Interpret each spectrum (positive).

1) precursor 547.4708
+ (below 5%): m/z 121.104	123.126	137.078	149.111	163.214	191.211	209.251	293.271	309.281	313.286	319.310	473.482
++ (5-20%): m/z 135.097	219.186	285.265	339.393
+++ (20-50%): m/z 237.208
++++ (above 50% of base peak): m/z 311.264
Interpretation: Ion formula probably C35H63O4+. Much of the strong signal is not assigned to this ion. RT 26.9 min.

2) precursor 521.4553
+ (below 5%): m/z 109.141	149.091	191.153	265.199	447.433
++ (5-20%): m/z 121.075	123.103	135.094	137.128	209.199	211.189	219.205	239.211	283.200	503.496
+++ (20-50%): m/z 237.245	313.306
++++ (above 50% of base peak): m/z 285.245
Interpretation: Ion formula C33H61O4+; adduct and structure open. A better scan would help confirm this. RT 26.9 min.

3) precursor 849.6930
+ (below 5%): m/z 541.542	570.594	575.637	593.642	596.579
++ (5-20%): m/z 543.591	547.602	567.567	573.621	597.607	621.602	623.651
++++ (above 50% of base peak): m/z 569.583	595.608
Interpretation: Ion formula probably C53H94NaO6+. A better scan would help confirm this. RT 26.9 min.

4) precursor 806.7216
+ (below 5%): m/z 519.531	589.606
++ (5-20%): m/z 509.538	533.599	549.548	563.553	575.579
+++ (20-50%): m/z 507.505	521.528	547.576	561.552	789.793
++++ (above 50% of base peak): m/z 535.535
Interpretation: Ion formula probably C50H96NO6+. RT 27.0 min.

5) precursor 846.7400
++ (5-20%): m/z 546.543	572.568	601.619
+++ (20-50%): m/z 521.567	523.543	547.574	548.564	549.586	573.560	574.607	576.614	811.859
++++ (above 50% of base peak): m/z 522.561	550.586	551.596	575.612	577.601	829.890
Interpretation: Ion formula probably C53H98NO6+. What was isolated is the M+2 isotope of that ion. RT 27.1 min.

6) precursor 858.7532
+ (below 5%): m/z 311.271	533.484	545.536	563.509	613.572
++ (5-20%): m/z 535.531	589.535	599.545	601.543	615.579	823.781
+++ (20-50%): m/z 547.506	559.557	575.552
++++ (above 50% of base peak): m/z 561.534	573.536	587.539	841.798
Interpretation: Ion formula probably C54H100NO6+. A better scan would help confirm this. RT 27.1 min.

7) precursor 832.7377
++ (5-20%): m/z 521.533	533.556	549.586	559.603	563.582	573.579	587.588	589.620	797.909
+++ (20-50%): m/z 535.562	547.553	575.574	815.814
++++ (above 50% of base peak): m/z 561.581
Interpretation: Ion formula probably C52H98NO6+. RT 27.2 min.

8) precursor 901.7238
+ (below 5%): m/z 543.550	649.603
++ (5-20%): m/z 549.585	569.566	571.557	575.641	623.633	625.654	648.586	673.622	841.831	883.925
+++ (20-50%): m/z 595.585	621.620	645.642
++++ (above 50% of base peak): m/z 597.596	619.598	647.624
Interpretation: Ion formula C57H98NaO6+; adduct and structure open. Likely class: Glycerolipids. A better scan would help confirm this. Estimated probability 0.91. RT 27.2 min.
Annotated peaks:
543.550 C38H71O+
619.598 C39H80NaO3+
621.620 C41H81O3+
623.633 C41H83O3+

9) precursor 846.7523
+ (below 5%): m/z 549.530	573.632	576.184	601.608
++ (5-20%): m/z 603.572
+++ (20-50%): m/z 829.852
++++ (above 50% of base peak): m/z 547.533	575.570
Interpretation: Ion formula probably C53H100NO6+. A better scan would help confirm this. Much of the strong signal is not assigned to this ion. RT 27.3 min.

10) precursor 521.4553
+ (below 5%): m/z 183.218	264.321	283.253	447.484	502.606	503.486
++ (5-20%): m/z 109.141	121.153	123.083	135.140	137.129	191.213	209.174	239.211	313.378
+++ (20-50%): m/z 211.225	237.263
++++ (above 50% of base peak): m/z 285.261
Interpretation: Ion formula probably C33H61O4+. A better scan would help confirm this. Much of the strong signal is not assigned to this ion. RT 27.3 min.

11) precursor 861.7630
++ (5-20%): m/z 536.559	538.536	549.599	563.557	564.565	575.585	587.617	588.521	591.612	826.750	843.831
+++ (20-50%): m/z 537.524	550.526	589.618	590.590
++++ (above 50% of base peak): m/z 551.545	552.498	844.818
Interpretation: Ion formula C53H101N2O6+; adduct and structure open. This ion alone may not settle the call. RT 27.3 min.

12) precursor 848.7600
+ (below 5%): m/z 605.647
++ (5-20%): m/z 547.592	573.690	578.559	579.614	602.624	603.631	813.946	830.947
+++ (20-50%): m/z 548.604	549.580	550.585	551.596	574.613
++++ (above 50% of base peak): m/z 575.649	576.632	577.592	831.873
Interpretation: Ion formula probably C53H100NO6+. What was isolated is the M+2 isotope of that ion. RT 27.4 min.

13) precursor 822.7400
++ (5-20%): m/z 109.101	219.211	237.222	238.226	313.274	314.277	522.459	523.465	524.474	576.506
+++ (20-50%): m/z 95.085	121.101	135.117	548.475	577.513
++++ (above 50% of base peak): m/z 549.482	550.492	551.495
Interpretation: Small ions: 135.117 C10H15+, 121.101 C9H13+, 109.101 C8H13+, 95.085 C7H11+. RT 27.4 min.

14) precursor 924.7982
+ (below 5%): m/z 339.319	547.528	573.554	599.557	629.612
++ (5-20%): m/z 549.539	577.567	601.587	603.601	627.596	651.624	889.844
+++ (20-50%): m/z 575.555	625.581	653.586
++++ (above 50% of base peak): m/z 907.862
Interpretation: Ion formula probably C59H106NO6+. Much of the strong signal is not assigned to this ion. RT 27.6 min.

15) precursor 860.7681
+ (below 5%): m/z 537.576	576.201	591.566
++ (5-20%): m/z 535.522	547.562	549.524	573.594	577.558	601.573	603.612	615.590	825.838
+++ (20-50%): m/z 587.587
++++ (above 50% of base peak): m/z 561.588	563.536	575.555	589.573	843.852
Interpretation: Ion formula probably C54H102NO6+. RT 27.6 min.

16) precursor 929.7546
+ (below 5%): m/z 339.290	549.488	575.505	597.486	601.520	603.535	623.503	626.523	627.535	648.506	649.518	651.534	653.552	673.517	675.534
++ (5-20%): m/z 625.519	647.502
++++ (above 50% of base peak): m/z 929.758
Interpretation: C59H102NaO6+; most likely C59H102O6 as [M+Na]+. No structure assigned. Estimated probability 0.71. RT 27.6 min.
Annotated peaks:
339.290 C21H39O3+
549.488 C35H65O4+
575.505 C37H67O4+
601.520 C39H69O4+
627.535 C41H71O4+
653.552 C43H73O4+
673.517 C43H70NaO4+
929.758 precursor

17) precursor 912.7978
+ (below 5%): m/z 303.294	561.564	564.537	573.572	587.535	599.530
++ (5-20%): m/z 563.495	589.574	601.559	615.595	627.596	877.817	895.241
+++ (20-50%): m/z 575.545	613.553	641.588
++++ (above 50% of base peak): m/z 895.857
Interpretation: Ion formula probably C58H106NO6+. RT 27.7 min.

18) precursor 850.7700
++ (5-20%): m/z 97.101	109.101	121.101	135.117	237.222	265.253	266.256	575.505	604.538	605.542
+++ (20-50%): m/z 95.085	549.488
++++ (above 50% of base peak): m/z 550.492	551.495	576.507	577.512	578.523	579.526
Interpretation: Small ions: 135.117 C10H15+, 121.101 C9H13+, 109.101 C8H13+, 97.101 C7H13+, 95.085 C7H11+. RT 27.7 min.

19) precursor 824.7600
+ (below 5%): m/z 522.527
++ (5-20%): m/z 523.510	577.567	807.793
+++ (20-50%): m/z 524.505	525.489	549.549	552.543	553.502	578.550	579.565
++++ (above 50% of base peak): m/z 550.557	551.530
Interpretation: Ion formula probably C51H100NO6+. What was isolated is the M+2 isotope of that ion. RT 27.8 min.

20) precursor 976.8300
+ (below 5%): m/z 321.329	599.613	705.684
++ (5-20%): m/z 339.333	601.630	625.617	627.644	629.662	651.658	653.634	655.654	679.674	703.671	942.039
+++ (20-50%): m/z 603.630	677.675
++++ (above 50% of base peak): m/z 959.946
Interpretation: Ion formula probably C63H110NO6+. RT 27.8 min.

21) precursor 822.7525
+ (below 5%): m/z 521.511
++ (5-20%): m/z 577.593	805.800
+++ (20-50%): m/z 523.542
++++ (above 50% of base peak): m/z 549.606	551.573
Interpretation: Ion formula probably C51H100NO6+. A better scan would help confirm this. RT 27.9 min.

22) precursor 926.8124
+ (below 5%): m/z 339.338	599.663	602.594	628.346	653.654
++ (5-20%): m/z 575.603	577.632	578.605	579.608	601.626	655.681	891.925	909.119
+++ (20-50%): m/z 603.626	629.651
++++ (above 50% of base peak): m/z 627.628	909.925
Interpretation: Ion formula C59H108NO6+; adduct and structure open. A better scan would help confirm this. RT 27.9 min.

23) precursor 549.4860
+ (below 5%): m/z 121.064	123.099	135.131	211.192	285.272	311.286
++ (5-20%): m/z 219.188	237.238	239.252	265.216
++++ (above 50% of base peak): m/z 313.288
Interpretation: Ion formula C35H65O4+; adduct and structure open. A better scan would help confirm this. Much of the strong signal is not assigned to this ion. RT 27.9 min.

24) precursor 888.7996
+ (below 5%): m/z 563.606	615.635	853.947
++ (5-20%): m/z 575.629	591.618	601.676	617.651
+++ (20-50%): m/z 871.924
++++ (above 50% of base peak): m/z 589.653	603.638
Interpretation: Ion formula probably C56H106NO6+. RT 28.0 min.

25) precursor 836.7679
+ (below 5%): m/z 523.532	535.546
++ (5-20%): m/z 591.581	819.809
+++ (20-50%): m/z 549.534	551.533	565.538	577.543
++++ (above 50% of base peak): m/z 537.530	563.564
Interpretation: Ion formula C52H102NO6+; adduct and structure open. A better scan would help confirm this. RT 28.0 min.

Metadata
Organism or sample type: Homo sapiens
Mass spectrometer: LTQ Orbitrap Velos
Method: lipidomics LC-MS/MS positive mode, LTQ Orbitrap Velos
Treatment: Ebola virus infection
Material: hepatocarcinoma cell line cells
Time: 24 h
Extract: chloroform/methanol lipid phase (MPLEx)
Study: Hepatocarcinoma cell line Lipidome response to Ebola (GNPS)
